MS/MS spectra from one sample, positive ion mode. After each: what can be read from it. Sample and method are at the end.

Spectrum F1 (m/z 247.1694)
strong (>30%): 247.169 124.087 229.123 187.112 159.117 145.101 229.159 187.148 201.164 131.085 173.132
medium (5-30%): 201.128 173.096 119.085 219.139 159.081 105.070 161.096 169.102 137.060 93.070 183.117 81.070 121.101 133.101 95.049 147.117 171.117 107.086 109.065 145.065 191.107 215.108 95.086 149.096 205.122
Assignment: Ion formula C16H23O2+; adduct and structure open. Eluted at 554 s.
Fragment ions: 81.070 C6H9+ (loss of C10H14O2) | 93.070 C7H9+ (loss of C9H14O2) | 95.049 C6H7O+ (loss of C10H16O) | 95.086 C7H11+ (loss of C9H12O2) | 105.070 C8H9+ (loss of C8H14O2) | 107.086 C8H11+ (loss of C8H12O2) | 109.065 C7H9O+ (loss of C9H14O) | 119.085 C9H11+ (loss of C7H12O2) | 121.101 C9H13+ (loss of C7H10O2) | 131.085 C10H11+ (loss of C6H12O2) | 137.060 C8H9O2+ (loss of C8H14) | 145.065 C10H9O+ (loss of C6H14O) | 147.117 C11H15+ (loss of C5H8O2) | 149.096 C10H13O+ (loss of C6H10O) | 159.081 C11H11O+ (loss of C5H12O) | 159.117 C12H15+ (loss of C4H8O2) | 161.096 C11H13O+ (loss of C5H10O) | 169.102 C13H13+ (loss of C3H10O2) | 171.117 C13H15+ (loss of C3H8O2) | 173.096 C12H13O+ (loss of C4H10O) | 173.132 C13H17+ (loss of C3H6O2) | 183.117 C14H15+ (loss of C2H8O2) | 187.112 C13H15O+ (loss of C3H8O) | 187.148 C14H19+ (loss of C2H4O2) | 191.107 C12H15O2+ (loss of C4H8) | 201.128 C14H17O+ (loss of C2H6O) | 201.164 C15H21+ (loss of CH2O2) | 205.122 C13H17O2+ (loss of C3H6) | 219.139 C14H19O2+ (loss of C2H4) | 229.159 C16H21O+ (loss of H2O) | 247.169 precursor

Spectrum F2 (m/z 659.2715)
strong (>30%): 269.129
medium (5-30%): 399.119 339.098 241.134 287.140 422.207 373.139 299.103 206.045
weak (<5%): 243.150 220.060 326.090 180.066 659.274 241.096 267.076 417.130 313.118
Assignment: C35H39N4O9+; most likely C35H38N4O9 as [M+H]+. No structure assigned. Eluted at 573 s.
Fragment ions: 206.045 C10H8NO4+ | 220.060 C11H10NO4+ | 241.134 C15H17N2O+ | 243.150 C15H19N2O+ | 269.129 C16H17N2O2+ | 287.140 C16H19N2O3+ | 299.103 C16H15N2O4+ | 339.098 C18H15N2O5+ | 373.139 C19H21N2O6+ | 399.119 C20H19N2O7+ | 422.207 C24H28N3O4+ | 659.274 precursor

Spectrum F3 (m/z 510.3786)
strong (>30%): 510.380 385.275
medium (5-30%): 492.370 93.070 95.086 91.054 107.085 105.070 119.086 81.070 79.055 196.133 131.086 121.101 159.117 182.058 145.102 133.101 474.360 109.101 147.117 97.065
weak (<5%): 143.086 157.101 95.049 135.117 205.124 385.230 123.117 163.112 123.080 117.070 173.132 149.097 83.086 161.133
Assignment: Ion formula C29H52NO6+; adduct and structure open. Eluted at 593 s.
Fragment ions: 79.055 C6H7+ | 81.070 C6H9+ | 83.086 C6H11+ | 91.054 C7H7+ | 93.070 C7H9+ | 95.049 C6H7O+ | 95.086 C7H11+ | 97.065 C6H9O+ | 105.070 C8H9+ | 107.085 C8H11+ | 109.101 C8H13+ | 117.070 C9H9+ | 119.086 C9H11+ | 121.101 C9H13+ | 123.080 C8H11O+ | 123.117 C9H15+ | 131.086 C10H11+ | 135.117 C10H15+ | 143.086 C11H11+ | 147.117 C11H15+ | 149.097 C10H13O+ | 157.101 C12H13+ | 159.117 C12H15+ | 161.133 C12H17+ | 163.112 C11H15O+ | 173.132 C13H17+ | 182.058 C9H10O4+• | 196.133 C11H18NO2+ | 474.360 C29H48NO4+ (loss of 2 H2O) | 492.370 C29H50NO5+ (loss of H2O) | 510.380 precursor

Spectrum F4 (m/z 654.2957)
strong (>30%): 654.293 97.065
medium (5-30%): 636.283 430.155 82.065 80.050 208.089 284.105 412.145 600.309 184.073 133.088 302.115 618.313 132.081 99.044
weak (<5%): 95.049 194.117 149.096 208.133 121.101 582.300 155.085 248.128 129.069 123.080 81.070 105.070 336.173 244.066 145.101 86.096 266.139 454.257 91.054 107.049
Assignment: Fragments with one fitting formula: 155.085 C12H11+, 149.096 C10H13O+, 132.081 C9H10N+, 121.101 C9H13+, 107.049 C7H7O+, 105.070 C8H9+, 99.044 C5H7O2+, 97.065 C6H9O+, 95.049 C6H7O+, 91.054 C7H7+, 86.096 C5H12N+, 82.065 C5H8N+, 81.070 C6H9+, 80.050 C5H6N+. No formula scored well. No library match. Eluted at 598 s.

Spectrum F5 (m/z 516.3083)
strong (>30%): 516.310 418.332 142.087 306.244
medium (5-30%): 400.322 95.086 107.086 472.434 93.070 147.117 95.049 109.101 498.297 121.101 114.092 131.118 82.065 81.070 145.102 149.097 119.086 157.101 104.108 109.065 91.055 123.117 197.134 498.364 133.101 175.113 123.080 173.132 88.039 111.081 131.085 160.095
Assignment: Best ion formula, uncertain: C26H47NO7P+. Eluted at 610 s.
Fragment ions: 81.070 C6H9+ | 82.065 C5H8N+ | 88.039 C3H6NO2+ | 91.055 C7H7+ | 93.070 C7H9+ | 95.049 C6H7O+ | 95.086 C7H11+ | 104.108 C5H14NO+ | 107.086 C8H11+ | 109.065 C7H9O+ | 109.101 C8H13+ | 111.081 C7H11O+ | 114.092 C6H12NO+ | 119.086 C9H11+ | 121.101 C9H13+ | 123.080 C8H11O+ | 123.117 C9H15+ | 131.085 C10H11+ | 142.087 C7H12NO2+ | 147.117 C11H15+ | 149.097 C10H13O+ | 157.101 C12H13+ | 173.132 C13H17+ | 175.113 C12H15O+ | 418.332 C26H44NO3+ (loss of H3PO4) | 498.297 C26H45NO6P+ (loss of H2O) | 516.310 precursor

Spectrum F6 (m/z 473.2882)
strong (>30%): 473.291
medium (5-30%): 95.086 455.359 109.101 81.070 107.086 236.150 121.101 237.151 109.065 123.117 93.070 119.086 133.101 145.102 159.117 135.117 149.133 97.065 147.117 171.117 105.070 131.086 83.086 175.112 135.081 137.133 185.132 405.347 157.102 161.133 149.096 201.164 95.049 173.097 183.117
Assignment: Possibly a dimer of the ion at 237.151. Fragments with one fitting formula: 171.117 C13H15+, 161.133 C12H17+, 159.117 C12H15+, 157.102 C12H13+, 149.133 C11H17+, 149.096 C10H13O+, 147.117 C11H15+, 137.133 C10H17+, 135.117 C10H15+, 135.081 C9H11O+, 131.086 C10H11+, 123.117 C9H15+, 121.101 C9H13+, 119.086 C9H11+, 109.101 C8H13+, 109.065 C7H9O+, 107.086 C8H11+, 105.070 C8H9+, 97.065 C6H9O+, 95.086 C7H11+, 95.049 C6H7O+, 93.070 C7H9+, 83.086 C6H11+, 81.070 C6H9+. No formula scored well. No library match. Eluted at 611 s.

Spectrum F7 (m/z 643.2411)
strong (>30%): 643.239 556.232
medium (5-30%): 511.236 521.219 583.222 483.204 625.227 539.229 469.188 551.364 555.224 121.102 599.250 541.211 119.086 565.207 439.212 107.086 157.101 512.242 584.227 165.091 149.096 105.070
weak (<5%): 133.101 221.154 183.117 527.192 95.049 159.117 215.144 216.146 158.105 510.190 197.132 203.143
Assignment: Best ion formula, uncertain: C34H35N4O9+. Eluted at 618 s.
Fragment ions: 95.049 C6H7O+ | 105.070 C8H9+ | 107.086 C8H11+ | 119.086 C9H11+ | 121.102 C9H13+ | 149.096 C10H13O+ | 157.101 C12H13+ | 159.117 C12H15+ | 165.091 C10H13O2+ | 183.117 C14H15+ | 197.132 C15H17+ | 203.143 C14H19O+ | 215.144 C15H19O+ | 221.154 C14H21O2+ | 469.188 C27H25N4O4+ (loss of C7H10O5) | 483.204 C28H27N4O4+ (loss of C6H8O5) | 527.192 C29H27N4O6+ (loss of C5H8O3) | 541.211 C32H31NO7+• | 555.224 C31H31N4O6+ (loss of C3H4O3) | 599.250 C33H35N4O7+ (loss of CO2) | 643.239 precursor

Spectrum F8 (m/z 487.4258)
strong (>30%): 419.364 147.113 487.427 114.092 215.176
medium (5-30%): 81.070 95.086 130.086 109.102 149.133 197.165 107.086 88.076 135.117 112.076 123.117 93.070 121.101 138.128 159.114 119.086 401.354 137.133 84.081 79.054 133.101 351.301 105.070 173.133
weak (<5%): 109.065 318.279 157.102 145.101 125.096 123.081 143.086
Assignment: Best ion formula, uncertain: C31H55N2O2+. Eluted at 621 s.
Fragment ions: 79.054 C6H7+ | 81.070 C6H9+ | 84.081 C5H10N+ | 88.076 C4H10NO+ | 93.070 C7H9+ | 95.086 C7H11+ | 105.070 C8H9+ | 107.086 C8H11+ | 109.065 C7H9O+ | 109.102 C8H13+ | 112.076 C6H10NO+ | 114.092 C6H12NO+ | 119.086 C9H11+ | 121.101 C9H13+ | 123.081 C8H11O+ | 123.117 C9H15+ | 125.096 C8H13O+ | 130.086 C6H12NO2+ | 135.117 C10H15+ | 137.133 C10H17+ | 138.128 C9H16N+ | 143.086 C11H11+ | 147.113 C6H15N2O2+ | 149.133 C11H17+ | 157.102 C12H13+ | 173.133 C13H17+ | 197.165 C11H21N2O+ | 215.176 C11H23N2O2+ | 318.279 C21H36NO+ (loss of C10H19NO) | 351.301 C21H39N2O2+ (loss of C10H16) | 401.354 C26H45N2O+ (loss of C5H10O) | 419.364 C26H47N2O2+ (loss of C5H8) | 487.427 precursor

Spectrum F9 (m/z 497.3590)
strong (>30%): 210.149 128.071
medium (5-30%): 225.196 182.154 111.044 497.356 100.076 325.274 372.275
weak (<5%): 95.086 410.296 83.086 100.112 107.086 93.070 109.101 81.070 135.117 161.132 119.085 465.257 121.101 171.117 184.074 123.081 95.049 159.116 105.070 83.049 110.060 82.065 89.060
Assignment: Best ion formula, uncertain: C27H49N2O6+. Eluted at 636 s.
Fragment ions: 83.086 C6H11+ | 95.086 C7H11+ | 100.076 C5H10NO+ | 111.044 C6H7O2+ | 128.071 C6H10NO2+ | 182.154 C11H20NO+ | 210.149 C12H20NO2+ | 225.196 C13H25N2O+ | 325.274 C20H37O3+ (loss of C7H12N2O3) | 372.275 C20H38NO5+ (loss of C7H11NO) | 497.356 precursor

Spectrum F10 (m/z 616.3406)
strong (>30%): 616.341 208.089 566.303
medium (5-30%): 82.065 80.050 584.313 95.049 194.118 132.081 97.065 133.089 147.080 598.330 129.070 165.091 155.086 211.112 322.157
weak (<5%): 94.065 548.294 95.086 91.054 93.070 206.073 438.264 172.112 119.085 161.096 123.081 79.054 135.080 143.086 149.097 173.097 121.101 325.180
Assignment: Neutral losses: H2O to 598.330, CH4O to 584.313. Formula candidates: C34H51NO7P+ (96% of fragment height). The first would be C34H50NO7P as [M+H]+. Under C34H51NO7P+: fragments: 598.330 C34H49NO6P+, 584.313 C33H47NO6P+, 566.303 C33H45NO5P+, 548.294 C33H43NO4P+, 438.264 C27H36NO4+, 325.180 C21H25O3+, 322.157 C17H25NO3P+, 211.112 C15H15O+, 194.118 C11H16NO2+, 173.097 C12H13O+, 172.112 C12H14N+, 165.091 C10H13O2+, 161.096 C11H13O+, 155.086 C12H11+, 149.097 C10H13O+, 147.080 C10H11O+, 143.086 C11H11+, 135.080 C9H11O+, 132.081 C9H10N+, 129.070 C10H9+, 123.081 C8H11O+, 121.101 C9H13+, 119.085 C9H11+, 97.065 C6H9O+, 95.086 C7H11+, 95.049 C6H7O+, 94.065 C6H8N+, 93.070 C7H9+, 91.054 C7H7+, 82.065 C5H8N+, 80.050 C5H6N+, 79.054 C6H7+. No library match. Eluted at 638 s.

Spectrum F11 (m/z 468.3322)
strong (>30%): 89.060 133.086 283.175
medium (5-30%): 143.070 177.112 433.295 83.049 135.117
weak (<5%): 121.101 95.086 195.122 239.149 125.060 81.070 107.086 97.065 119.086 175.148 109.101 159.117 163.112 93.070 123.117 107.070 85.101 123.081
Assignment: C26H46NO6+; most likely C26H42O6 as [M+NH4]+. No structure assigned. Eluted at 650 s.
Fragment ions: 83.049 C5H7O+ | 95.086 C7H11+ | 121.101 C9H13+ | 135.117 C10H15+ | 143.070 C7H11O3+ | 195.122 C8H19O5+ | 239.149 C10H23O6+ | 433.295 C26H41O5+ (loss of H2O + NH3)

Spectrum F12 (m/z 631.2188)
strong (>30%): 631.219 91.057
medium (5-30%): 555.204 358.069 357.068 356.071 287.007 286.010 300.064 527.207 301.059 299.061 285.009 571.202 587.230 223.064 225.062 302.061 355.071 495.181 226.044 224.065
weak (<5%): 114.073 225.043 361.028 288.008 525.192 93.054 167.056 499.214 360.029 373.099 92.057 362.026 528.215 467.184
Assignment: C36H31N4O7+; most likely C36H30N4O7 as [M+H]+. No structure assigned. A better scan would help confirm this. Eluted at 690 s.
Structure candidates for C36H30N4O7 [M+H]+, most likely first: C=CC1=C(C(=O)OC)c2cc3[nH]c(cc4nc(c5c6[nH]c(cc1n2)c(C)c6C(=O)C5C(=O)OC)C(C=CC(=O)O)=C4C)c(C)c3C=C 19% | C=CC1=C(C(=O)OC)c2cc3[nH]c(cc4nc(c5c6[nH]c(cc1n2)c(C)c6C(=O)C5C(=O)O)C(C=CC(=O)OC)=C4C)c(C)c3C=C (in silico) 7% | C=CC1=C(C)C2=CC3=NC(=C4C5=NC(=C(C)C5=C(O)C4C(=O)OC)C=c4[nH]c(c(CC(=O)O)c4C=C)=CC1=N2)C(C=CC(=O)O)=C3C 3% | something else 71%
Fragment ions: 93.054 C3H9O3+ | 223.064 C14H9NO2+• | 225.043 C13H7NO3+• | 225.062 C8H9N4O4+ | 301.059 C15H11NO6+• | 355.071 C21H11N2O4+ | 373.099 C25H13N2O2+ | 499.214 C32H27N4O2+ (loss of C4H4O5) | 528.215 C33H28N4O3+• | 555.204 C34H27N4O4+ (loss of C2H4O3) | 587.230 C35H31N4O5+ (loss of CO2) | 631.219 precursor

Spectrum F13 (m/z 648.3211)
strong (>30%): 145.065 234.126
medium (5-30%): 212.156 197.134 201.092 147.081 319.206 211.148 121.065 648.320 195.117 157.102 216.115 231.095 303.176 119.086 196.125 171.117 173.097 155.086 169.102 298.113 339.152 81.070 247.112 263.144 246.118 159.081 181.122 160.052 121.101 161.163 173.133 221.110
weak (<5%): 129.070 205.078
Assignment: Fragments with one fitting formula: 173.133 C13H17+, 171.117 C13H15+, 169.102 C13H13+, 157.102 C12H13+, 155.086 C12H11+, 121.101 C9H13+, 121.065 C8H9O+, 119.086 C9H11+, 81.070 C6H9+. No formula scored well. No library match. Eluted at 693 s.

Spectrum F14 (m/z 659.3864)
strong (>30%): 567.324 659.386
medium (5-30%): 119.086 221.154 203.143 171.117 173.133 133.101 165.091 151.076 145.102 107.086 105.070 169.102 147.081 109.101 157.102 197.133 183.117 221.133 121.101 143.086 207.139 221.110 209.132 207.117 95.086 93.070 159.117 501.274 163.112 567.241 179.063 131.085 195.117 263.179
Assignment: Fragments with one fitting formula: 173.133 C13H17+, 171.117 C13H15+, 169.102 C13H13+, 165.091 C10H13O2+, 163.112 C11H15O+, 159.117 C12H15+, 157.102 C12H13+, 151.076 C9H11O2+, 143.086 C11H11+, 131.085 C10H11+, 121.101 C9H13+, 119.086 C9H11+, 109.101 C8H13+, 107.086 C8H11+, 105.070 C8H9+, 95.086 C7H11+, 93.070 C7H9+. Formula candidates: C41H56O5P+ (100% of fragment height); C31H55N4O11+ (100% of fragment height). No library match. Eluted at 760 s.

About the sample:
Source given for the study: environmental samples
Instrument: Q Exactive
Preparation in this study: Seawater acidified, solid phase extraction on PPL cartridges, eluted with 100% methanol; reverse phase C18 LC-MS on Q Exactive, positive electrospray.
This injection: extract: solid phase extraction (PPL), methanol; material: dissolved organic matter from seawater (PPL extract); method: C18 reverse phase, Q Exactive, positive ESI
Data set: Lab ETNP 2017 and 2018
Accession: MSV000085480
